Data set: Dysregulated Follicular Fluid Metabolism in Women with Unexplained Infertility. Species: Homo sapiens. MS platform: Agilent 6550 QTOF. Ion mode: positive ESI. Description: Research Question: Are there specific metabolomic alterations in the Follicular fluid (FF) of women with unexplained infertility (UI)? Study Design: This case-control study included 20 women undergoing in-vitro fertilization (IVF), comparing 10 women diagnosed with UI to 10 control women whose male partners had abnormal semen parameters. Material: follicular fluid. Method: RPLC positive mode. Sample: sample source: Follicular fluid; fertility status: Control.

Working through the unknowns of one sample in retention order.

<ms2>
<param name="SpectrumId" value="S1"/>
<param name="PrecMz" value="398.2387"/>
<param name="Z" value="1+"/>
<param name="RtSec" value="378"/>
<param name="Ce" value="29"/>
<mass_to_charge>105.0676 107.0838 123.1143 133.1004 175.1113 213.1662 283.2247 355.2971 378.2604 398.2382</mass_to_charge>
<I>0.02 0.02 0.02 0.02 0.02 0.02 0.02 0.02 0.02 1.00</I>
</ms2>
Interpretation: [M+Na]+ of C21H33N3O3; best candidate, uncertain: CC(C)(C)C(=O)Nc1cc(NC(=O)C(C)(C)C)cc(NC(=O)C(C)(C)C)c1. This ion alone may not settle the call. Confidence 0.61.
Assigned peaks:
398.2382 C21H33N3NaO3+ (precursor)
283.2247 C17H31O3+ loss of C4H2N3Na
175.1113 C12H15O+
133.1004 C10H13+
107.0838 C8H11+

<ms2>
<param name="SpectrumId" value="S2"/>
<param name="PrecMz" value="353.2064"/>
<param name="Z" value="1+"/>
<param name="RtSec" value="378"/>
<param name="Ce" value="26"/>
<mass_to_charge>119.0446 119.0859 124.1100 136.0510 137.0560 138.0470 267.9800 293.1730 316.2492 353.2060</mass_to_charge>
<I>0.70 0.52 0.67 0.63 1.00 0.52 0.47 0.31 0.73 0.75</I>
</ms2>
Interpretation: Composition C21H30NaO3+; not identified further. This ion alone may not settle the call.

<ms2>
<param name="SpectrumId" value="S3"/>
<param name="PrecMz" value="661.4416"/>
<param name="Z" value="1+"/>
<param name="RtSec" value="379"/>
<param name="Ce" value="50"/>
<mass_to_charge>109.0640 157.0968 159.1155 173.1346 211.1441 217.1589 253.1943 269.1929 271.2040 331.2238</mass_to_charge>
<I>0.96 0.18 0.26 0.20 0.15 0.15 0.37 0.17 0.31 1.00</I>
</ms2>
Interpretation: [2M+H]+ of C21H30O3; best candidate, uncertain: hydroxyprogesterone, CC(=O)C1(O)CCC2C3CCC4=CC(=O)CCC4(C)C3CCC21C. Class: Steroids and steroid derivatives. This ion alone may not settle the call. Confidence 0.53.
Assigned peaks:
331.2238 C21H31O3+
271.2040 C19H27O+
253.1943 C19H25+
159.1155 C12H15+
109.0640 C7H9O+

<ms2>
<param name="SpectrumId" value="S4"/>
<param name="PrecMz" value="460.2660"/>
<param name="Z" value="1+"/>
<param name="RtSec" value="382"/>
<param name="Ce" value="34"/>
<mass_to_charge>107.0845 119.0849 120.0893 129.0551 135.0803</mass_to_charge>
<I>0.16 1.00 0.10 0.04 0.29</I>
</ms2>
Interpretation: Small ions: 135.0803 C9H11O+, 119.0849 C9H11+, 107.0845 C8H11+. No formula scored well. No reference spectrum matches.

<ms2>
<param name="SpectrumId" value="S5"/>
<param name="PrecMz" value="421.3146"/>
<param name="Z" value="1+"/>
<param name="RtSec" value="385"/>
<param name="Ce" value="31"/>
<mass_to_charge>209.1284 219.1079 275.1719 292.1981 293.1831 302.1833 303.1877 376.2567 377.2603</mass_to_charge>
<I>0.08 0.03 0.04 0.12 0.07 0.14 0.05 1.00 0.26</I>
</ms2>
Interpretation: Precursor loses C2H7N to 376.2567. Tentative formulas, best first: C23H41N4O3+ 0.35. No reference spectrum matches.

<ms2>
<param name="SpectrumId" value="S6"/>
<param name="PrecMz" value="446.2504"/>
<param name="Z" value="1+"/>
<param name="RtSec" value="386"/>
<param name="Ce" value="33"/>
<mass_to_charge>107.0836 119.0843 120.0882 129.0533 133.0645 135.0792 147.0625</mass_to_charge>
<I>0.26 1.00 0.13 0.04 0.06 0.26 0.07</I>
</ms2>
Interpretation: C25H36NO6+; most likely C25H32O6 as [M+NH4]+. No structure assigned. Confidence 0.88.
Assigned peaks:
135.0792 C9H11O+
133.0645 C9H9O+
119.0843 C9H11+
Possible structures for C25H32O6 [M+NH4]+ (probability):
0.13 Cc1ccc(C2OC(C(O)CO)C3OC(c4ccc(C)c(C)c4)OC(C)C3O2)cc1C
0.09 Cc1ccc(C2OC3COC(c4ccc(C(C)C)cc4)OC3C(C(O)CO)O2)cc1C
0.05 Cc1ccc(C2OCC3OC(c4ccc(C(C)C)cc4)OC(C(O)CO)C3O2)cc1C
0.73 other

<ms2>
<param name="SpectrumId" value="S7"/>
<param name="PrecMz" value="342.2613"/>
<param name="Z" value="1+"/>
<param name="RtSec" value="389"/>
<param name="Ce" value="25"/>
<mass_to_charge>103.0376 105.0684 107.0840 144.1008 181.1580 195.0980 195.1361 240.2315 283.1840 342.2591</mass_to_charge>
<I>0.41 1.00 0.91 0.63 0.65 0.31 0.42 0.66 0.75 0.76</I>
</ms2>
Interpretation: Small ions: 107.0840 C8H11+, 105.0684 C8H9+, 103.0376 C4H7O3+. No formula scored well. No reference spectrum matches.

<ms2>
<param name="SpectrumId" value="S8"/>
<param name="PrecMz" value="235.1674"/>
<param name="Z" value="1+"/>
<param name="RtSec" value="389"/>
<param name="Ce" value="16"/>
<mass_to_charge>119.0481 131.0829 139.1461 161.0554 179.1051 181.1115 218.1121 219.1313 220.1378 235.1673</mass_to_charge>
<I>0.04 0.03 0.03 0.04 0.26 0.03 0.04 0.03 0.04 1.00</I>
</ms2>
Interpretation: Composition C15H23O2+; not identified further.

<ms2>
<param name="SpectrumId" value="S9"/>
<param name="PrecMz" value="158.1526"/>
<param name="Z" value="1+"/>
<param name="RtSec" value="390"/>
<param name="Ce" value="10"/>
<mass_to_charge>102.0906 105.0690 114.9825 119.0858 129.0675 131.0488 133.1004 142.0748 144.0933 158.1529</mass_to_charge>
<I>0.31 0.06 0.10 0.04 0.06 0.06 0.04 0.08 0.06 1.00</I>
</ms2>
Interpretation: Composition C9H20NO+; not identified further. This scan alone may not settle the call.

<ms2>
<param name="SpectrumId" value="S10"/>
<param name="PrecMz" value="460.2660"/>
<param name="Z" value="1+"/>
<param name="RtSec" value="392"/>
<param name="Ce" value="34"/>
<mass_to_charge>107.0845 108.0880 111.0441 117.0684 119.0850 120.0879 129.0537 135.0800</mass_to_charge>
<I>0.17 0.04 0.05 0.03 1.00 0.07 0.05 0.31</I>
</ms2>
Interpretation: Small ions: 135.0800 C9H11O+, 119.0850 C9H11+, 111.0441 C6H7O2+, 107.0845 C8H11+. No formula scored well. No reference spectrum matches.

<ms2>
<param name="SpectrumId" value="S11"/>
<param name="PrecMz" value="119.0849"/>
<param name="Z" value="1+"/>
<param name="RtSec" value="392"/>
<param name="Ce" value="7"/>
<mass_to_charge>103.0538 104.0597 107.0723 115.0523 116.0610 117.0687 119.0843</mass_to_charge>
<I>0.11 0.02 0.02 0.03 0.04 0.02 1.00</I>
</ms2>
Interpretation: Composition C9H11+; not identified further. This scan alone may not settle the call.

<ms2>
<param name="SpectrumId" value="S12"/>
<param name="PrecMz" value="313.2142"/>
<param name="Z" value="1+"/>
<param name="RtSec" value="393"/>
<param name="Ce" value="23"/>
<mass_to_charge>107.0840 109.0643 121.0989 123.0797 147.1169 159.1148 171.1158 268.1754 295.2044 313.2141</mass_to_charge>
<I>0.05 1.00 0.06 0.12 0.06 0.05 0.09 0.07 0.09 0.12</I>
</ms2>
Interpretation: C21H29O2+; most likely C21H28O2 as [M+H]+. No structure assigned. Class: Steroids and steroid derivatives. Confidence 0.90.
Assigned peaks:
313.2141 C21H29O2+ (precursor)
295.2044 C21H27O+ loss of H2O
171.1158 C13H15+ loss of C8H14O2
159.1148 C12H15+ loss of C9H14O2
123.0797 C8H11O+ loss of C13H18O
109.0643 C7H9O+
107.0840 C8H11+
Possible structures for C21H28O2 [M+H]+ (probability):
0.22 16-Dehydroprogesterone, CC(=O)C1=CCC2C3CCC4=CC(=O)CCC4(C)C3CCC12C
0.12 CC12CCC(=O)C=C1CCC1C2CCC2(C)C(=CC=O)CCC12
0.07 ethisterone, C#CC1(O)CCC2C3CCC4=CC(=O)CCC4(C)C3CCC21C
0.04 CC=C1C(=O)CC2C3CC=C4CC(=O)CCC4(C)C3CCC12C (in silico)
0.55 other

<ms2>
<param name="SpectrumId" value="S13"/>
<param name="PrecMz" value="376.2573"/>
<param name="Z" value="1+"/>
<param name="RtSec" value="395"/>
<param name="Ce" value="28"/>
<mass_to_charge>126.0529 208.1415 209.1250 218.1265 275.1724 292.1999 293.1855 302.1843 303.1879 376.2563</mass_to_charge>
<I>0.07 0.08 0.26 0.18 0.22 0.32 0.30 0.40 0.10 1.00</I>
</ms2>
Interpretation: [M+H]+ of C21H33N3O3; best candidate, uncertain: CC(C)(C)C(=O)Nc1cc(NC(=O)C(C)(C)C)cc(NC(=O)C(C)(C)C)c1. Class: Benzene and substituted derivatives. Confidence 0.51.
Assigned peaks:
376.2563 C21H34N3O3+ (precursor)
302.1843 C17H24N3O2+ loss of C4H10O
293.1855 C16H25N2O3+ loss of C5H9N
292.1999 C16H26N3O2+ loss of C5H8O
275.1724 C16H23N2O2+ loss of C5H11NO
218.1265 C12H16N3O+ loss of C9H18O2
Possible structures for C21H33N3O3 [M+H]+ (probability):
0.51 CC(C)(C)C(=O)Nc1cc(NC(=O)C(C)(C)C)cc(NC(=O)C(C)(C)C)c1
0.49 other

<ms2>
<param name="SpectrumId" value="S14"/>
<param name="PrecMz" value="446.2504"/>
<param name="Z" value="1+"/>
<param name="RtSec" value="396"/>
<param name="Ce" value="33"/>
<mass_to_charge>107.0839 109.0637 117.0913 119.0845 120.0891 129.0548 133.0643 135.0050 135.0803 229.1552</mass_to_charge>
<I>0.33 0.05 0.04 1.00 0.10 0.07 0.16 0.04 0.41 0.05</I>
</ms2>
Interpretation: C25H36NO6+; most likely C25H32O6 as [M+NH4]+. No structure assigned. Confidence 0.85.
Assigned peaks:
135.0803 C9H11O+
133.0643 C9H9O+
119.0845 C9H11+
109.0637 C7H9O+
107.0839 C8H11+
Possible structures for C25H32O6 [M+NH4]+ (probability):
0.13 Cc1ccc(C2OC(C(O)CO)C3OC(c4ccc(C)c(C)c4)OC(C)C3O2)cc1C
0.09 Cc1ccc(C2OC3COC(c4ccc(C(C)C)cc4)OC3C(C(O)CO)O2)cc1C
0.05 Cc1ccc(C2OCC3OC(c4ccc(C(C)C)cc4)OC(C(O)CO)C3O2)cc1C
0.73 other

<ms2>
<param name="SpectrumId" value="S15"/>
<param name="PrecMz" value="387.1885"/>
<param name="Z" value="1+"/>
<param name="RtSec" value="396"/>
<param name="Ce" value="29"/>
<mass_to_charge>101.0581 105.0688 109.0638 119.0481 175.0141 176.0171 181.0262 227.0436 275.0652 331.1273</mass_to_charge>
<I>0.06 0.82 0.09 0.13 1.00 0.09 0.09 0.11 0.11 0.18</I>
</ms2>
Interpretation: Best ion formula, uncertain: C21H27N2O5+. This scan alone may not settle the call. Confidence 0.73.
Assigned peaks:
331.1273 C17H19N2O5+ loss of C4H8
275.0652 C13H11N2O5+ loss of C8H16
227.0436 C12H7N2O3+ loss of C9H20O2
119.0481 C8H7O+
109.0638 C7H9O+
105.0688 C8H9+
101.0581 C5H9O2+
Possible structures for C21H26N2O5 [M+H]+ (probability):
0.12 COc1cc(C(=O)N(CCCC(=O)O)C(=O)C(C)C(C)C)c2ccccc2n1
0.88 other

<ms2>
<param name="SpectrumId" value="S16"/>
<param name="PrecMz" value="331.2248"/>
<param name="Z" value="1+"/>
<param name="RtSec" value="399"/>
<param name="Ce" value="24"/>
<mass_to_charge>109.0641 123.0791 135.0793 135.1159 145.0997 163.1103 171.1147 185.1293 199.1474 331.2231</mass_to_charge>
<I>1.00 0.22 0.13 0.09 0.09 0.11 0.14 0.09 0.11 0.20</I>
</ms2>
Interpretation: [M+H]+ of C21H30O3; best candidate, uncertain: hydroxyprogesterone, CC(=O)C1(O)CCC2C3CCC4=CC(=O)CCC4(C)C3CCC21C. Class: Steroids and steroid derivatives. Confidence 0.54.
Assigned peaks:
331.2231 C21H31O3+ (precursor)
199.1474 C15H19+ loss of C6H12O3
171.1147 C13H15+ loss of C8H16O3
163.1103 C11H15O+ loss of C10H16O2
145.0997 C11H13+ loss of C10H18O3
135.1159 C10H15+ loss of C11H16O3
135.0793 C9H11O+ loss of C12H20O2
123.0791 C8H11O+
109.0641 C7H9O+
Possible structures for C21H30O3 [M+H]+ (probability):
0.54 hydroxyprogesterone, CC(=O)C1(O)CCC2C3CCC4=CC(=O)CCC4(C)C3CCC21C
0.11 16alpha-hydroxyprogesterone, CC(=O)C1C(O)CC2C3CCC4=CC(=O)CCC4(C)C3CCC21C
0.05 CC(=O)C1CCC2(O)C3CCC4=CC(=O)CCC4(C)C3CCC12C
0.05 CC(=O)C1(O)CC(C)C2C3CCC4=CC(=O)CCC4C3CCC21C
0.03 15beta-Hydroxyprogesterone, CC(=O)C1CC(O)C2C3CCC4=CC(=O)CCC4(C)C3CCC12C
0.22 other

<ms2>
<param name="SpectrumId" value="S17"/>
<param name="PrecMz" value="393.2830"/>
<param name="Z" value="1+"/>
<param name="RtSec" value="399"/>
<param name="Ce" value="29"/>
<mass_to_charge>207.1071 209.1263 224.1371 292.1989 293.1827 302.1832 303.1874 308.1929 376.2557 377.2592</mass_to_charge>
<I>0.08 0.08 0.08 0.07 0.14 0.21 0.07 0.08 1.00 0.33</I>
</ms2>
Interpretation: C21H37N4O3+; most likely C21H33N3O3 as [M+NH4]+. No structure assigned. Confidence 0.87.
Assigned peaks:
376.2557 C21H34N3O3+ loss of NH3
293.1827 C16H25N2O3+ loss of C5H12N2
292.1989 C16H26N3O2+ loss of C5H11NO
224.1371 C11H18N3O2+ loss of C10H19NO
209.1263 C11H17N2O2+ loss of C10H20N2O
Possible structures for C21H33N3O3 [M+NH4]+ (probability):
0.53 CC(C)(C)C(=O)Nc1cc(NC(=O)C(C)(C)C)cc(NC(=O)C(C)(C)C)c1
0.05 N-[3,5-bis(2-methylbutanoylamino)phenyl]-2-methylbutanamide, CCC(C)C(=O)Nc1cc(NC(=O)C(C)CC)cc(NC(=O)C(C)CC)c1
0.42 other

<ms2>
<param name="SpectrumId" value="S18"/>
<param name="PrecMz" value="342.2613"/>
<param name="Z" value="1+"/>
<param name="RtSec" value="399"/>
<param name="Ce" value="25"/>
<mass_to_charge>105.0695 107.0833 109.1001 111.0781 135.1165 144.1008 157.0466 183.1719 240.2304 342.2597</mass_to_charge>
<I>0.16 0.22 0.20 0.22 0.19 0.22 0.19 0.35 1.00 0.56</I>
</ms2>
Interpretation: Composition C19H36NO4+; not identified further. This scan alone may not settle the call.

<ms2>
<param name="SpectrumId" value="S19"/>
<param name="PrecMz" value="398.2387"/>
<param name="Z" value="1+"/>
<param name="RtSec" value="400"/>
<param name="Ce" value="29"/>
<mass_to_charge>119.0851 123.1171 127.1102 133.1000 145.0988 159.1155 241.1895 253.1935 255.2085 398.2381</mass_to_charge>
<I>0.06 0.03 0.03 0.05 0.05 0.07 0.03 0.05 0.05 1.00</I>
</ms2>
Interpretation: [M+Na]+ of C21H33N3O3; best candidate, uncertain: CC(C)(C)C(=O)Nc1cc(NC(=O)C(C)(C)C)cc(NC(=O)C(C)(C)C)c1. This ion alone may not settle the call. Confidence 0.61.
Assigned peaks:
398.2381 C21H33N3NaO3+ (precursor)
255.2085 C19H27+ loss of C2H6N3NaO3
253.1935 C19H25+ loss of C2H8N3NaO3
241.1895 C13H25N2O2+ loss of C8H8NNaO
159.1155 C12H15+
133.1000 C10H13+
127.1102 C8H15O+
119.0851 C9H11+

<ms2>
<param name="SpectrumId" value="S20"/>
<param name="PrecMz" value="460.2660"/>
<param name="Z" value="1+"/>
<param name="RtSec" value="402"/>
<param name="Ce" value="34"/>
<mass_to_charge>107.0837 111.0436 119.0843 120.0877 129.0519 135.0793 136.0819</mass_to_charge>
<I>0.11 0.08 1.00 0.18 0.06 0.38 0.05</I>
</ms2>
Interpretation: Best ion formula, uncertain: C26H38NO6+. This scan alone may not settle the call. Confidence 0.70.
Assigned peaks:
135.0793 C9H11O+
119.0843 C9H11+
111.0436 C6H7O2+

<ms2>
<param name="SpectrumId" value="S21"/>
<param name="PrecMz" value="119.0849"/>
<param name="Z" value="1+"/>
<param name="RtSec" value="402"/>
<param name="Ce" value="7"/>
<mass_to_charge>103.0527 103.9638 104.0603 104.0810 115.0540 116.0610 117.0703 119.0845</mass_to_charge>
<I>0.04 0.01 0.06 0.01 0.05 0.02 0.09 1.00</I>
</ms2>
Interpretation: Composition C9H11+; not identified further. This scan alone may not settle the call.

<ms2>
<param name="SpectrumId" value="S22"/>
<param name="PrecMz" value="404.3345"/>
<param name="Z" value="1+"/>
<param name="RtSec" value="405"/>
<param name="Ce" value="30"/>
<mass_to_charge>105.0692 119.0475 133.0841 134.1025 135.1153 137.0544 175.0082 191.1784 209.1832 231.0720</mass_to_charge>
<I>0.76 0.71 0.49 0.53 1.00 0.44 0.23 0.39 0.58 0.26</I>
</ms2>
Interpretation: Best ion formula, uncertain: C22H46NO5+. This scan alone may not settle the call.

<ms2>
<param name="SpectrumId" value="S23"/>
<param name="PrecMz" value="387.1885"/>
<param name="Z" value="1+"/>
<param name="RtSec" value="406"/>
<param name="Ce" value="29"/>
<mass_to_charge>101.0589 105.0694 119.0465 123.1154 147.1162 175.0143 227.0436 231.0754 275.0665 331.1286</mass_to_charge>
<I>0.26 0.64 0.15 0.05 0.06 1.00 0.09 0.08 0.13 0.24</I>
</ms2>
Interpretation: Small ions: 147.1162 C11H15+, 123.1154 C9H15+, 105.0694 C8H9+. No formula scored well. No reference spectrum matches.

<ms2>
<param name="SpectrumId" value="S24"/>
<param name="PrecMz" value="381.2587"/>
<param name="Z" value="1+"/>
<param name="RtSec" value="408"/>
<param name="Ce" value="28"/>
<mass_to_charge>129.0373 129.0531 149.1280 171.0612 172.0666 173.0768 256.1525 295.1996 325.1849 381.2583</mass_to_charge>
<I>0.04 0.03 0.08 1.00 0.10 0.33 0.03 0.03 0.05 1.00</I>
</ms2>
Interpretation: Best ion formula, uncertain: C20H38NaO5+. Confidence 0.67.
Assigned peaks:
381.2583 C20H38NaO5+ (precursor)
173.0768 C6H14NaO4+
171.0612 C6H12NaO4+

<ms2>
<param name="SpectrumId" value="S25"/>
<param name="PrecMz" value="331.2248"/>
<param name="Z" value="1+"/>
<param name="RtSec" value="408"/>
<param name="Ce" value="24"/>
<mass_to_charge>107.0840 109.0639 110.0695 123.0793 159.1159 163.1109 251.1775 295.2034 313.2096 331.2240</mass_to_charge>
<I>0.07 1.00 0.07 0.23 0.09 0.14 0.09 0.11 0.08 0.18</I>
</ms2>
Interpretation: [M+H]+ of C21H30O3; best candidate, uncertain: hydroxyprogesterone, CC(=O)C1(O)CCC2C3CCC4=CC(=O)CCC4(C)C3CCC21C. Class: Steroids and steroid derivatives. Confidence 0.54.
Assigned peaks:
331.2240 C21H31O3+ (precursor)
295.2034 C21H27O+ loss of 2 H2O
251.1775 C19H23+ loss of C2H8O3
163.1109 C11H15O+ loss of C10H16O2
159.1159 C12H15+ loss of C9H16O3
123.0793 C8H11O+
109.0639 C7H9O+
107.0840 C8H11+
Possible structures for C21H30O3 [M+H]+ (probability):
0.54 hydroxyprogesterone, CC(=O)C1(O)CCC2C3CCC4=CC(=O)CCC4(C)C3CCC21C
0.11 16alpha-hydroxyprogesterone, CC(=O)C1C(O)CC2C3CCC4=CC(=O)CCC4(C)C3CCC21C
0.05 CC(=O)C1CCC2(O)C3CCC4=CC(=O)CCC4(C)C3CCC12C
0.05 CC(=O)C1(O)CC(C)C2C3CCC4=CC(=O)CCC4C3CCC21C
0.03 15beta-Hydroxyprogesterone, CC(=O)C1CC(O)C2C3CCC4=CC(=O)CCC4(C)C3CCC12C
0.22 other

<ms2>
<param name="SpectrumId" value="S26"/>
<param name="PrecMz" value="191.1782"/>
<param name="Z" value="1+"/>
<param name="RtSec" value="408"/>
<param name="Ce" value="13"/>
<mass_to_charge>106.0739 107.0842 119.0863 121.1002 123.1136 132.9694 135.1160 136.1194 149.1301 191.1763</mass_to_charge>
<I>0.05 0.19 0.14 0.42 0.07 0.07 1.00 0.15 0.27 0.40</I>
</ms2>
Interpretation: Composition C14H23+; not identified further. This scan alone may not settle the call. Confidence 0.98.
Assigned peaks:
191.1763 C14H23+ (precursor)
135.1160 C10H15+ loss of C4H8
121.1002 C9H13+ loss of C5H10
107.0842 C8H11+ loss of C6H12
Possible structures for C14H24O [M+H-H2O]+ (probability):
0.08 CC(C)=CC1(O)C2(C)CCC(C2)C1(C)C
0.04 2-methyl-4-(2,6,6-trimethylcyclohexen-1-yl)but-3-en-2-ol, CC1=C(C=CC(C)(C)O)C(C)(C)CCC1
0.03 1,2,3,3,5,6-hexamethylbicyclo[2.2.2]oct-5-en-2-ol, CC1=C(C)C2(C)CCC1C(C)(C)C2(C)O
0.85 other

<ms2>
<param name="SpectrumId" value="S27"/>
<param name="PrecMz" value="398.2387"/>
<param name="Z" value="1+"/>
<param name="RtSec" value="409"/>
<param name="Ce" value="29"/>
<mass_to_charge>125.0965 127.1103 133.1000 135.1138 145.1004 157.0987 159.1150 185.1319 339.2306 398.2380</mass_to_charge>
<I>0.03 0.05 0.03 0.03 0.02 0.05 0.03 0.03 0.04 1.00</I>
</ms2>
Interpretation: Composition C21H33N3NaO3+; not identified further. Class: Benzene and substituted derivatives. This ion alone may not settle the call. Confidence 0.93.
Assigned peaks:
398.2380 C21H33N3NaO3+ (precursor)
185.1319 C14H17+
159.1150 C12H15+
145.1004 C11H13+
133.1000 C10H13+
127.1103 C8H15O+

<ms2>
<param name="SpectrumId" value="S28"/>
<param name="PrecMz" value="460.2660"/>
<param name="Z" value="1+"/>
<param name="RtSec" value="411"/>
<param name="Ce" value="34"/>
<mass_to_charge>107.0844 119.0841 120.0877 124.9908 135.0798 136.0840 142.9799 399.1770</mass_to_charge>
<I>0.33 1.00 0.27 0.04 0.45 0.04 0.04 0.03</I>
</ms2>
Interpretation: Best ion formula, uncertain: C26H38NO6+. This scan alone may not settle the call. Confidence 0.70.
Assigned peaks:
135.0798 C9H11O+
119.0841 C9H11+
107.0844 C8H11+

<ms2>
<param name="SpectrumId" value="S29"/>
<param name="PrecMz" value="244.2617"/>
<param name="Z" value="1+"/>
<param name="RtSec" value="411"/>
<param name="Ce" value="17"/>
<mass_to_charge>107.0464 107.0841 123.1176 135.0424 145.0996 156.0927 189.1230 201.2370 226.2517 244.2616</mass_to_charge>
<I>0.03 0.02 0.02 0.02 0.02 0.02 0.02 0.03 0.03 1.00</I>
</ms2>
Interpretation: Best ion formula, uncertain: C15H34NO+. This scan alone may not settle the call.

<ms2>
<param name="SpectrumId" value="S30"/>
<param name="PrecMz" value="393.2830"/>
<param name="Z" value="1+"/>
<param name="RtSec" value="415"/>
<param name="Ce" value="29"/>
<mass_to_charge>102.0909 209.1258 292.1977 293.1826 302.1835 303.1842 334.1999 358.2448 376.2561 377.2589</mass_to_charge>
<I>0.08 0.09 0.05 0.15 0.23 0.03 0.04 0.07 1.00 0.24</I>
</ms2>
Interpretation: C21H37N4O3+; most likely C21H33N3O3 as [M+NH4]+. No structure assigned. Class: Benzene and substituted derivatives. Confidence 0.87.
Assigned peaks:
376.2561 C21H34N3O3+ loss of NH3
358.2448 C21H32N3O2+ loss of H2O + NH3
293.1826 C16H25N2O3+ loss of C5H12N2
102.0909 C5H12NO+
Possible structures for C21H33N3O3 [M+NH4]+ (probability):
0.53 CC(C)(C)C(=O)Nc1cc(NC(=O)C(C)(C)C)cc(NC(=O)C(C)(C)C)c1
0.05 N-[3,5-bis(2-methylbutanoylamino)phenyl]-2-methylbutanamide, CCC(C)C(=O)Nc1cc(NC(=O)C(C)CC)cc(NC(=O)C(C)CC)c1
0.42 other

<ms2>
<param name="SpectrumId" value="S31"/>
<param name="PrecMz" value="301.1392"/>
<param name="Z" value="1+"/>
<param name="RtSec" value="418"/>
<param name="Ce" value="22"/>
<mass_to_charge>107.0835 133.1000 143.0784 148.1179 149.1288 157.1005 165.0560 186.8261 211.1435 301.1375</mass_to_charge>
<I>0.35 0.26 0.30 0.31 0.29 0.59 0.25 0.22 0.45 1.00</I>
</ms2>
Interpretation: Best ion formula, uncertain: C16H22NaO4+.

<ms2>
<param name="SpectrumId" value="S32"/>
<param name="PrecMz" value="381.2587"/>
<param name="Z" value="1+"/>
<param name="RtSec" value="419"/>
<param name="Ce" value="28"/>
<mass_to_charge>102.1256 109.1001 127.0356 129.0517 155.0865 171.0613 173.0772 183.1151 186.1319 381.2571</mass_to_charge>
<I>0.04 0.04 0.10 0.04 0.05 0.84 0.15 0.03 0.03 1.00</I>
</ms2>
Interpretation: Best ion formula, uncertain: C20H38NaO5+. Confidence 0.67.
Assigned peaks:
381.2571 C20H38NaO5+ (precursor)
173.0772 C6H14NaO4+
171.0613 C6H12NaO4+
129.0517 C4H10NaO3+
127.0356 C4H8NaO3+
109.1001 C8H13+

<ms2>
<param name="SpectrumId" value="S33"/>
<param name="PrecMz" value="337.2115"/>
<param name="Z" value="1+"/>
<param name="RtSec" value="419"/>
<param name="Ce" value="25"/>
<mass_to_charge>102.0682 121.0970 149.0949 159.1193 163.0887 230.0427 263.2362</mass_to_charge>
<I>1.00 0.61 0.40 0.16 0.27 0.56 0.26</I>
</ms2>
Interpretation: Composition C21H30NaO2+; not identified further. This ion alone may not settle the call.

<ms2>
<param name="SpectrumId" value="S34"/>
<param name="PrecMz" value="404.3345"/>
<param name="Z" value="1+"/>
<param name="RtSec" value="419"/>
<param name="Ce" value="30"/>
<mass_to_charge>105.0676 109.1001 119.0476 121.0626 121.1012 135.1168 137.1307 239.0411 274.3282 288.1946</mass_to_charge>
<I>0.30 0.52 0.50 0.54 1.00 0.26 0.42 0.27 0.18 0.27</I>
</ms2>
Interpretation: Best ion formula, uncertain: C22H46NO5+. Confidence 0.81.
Assigned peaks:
137.1307 C10H17+
135.1168 C10H15+
121.1012 C9H13+
119.0476 C8H7O+
109.1001 C8H13+
Possible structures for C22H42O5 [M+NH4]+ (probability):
0.14 3-(10-hydroxydecanoyloxy)dodecanoic acid, CCCCCCCCCC(CC(=O)O)OC(=O)CCCCCCCCCO
0.08 2-(2-hydroxyethoxy)ethyl (Z,12R)-12-hydroxyoctadec-9-enoate, CCCCCCC(O)CC=CCCCCCCCC(=O)OCCOCCO
0.78 other
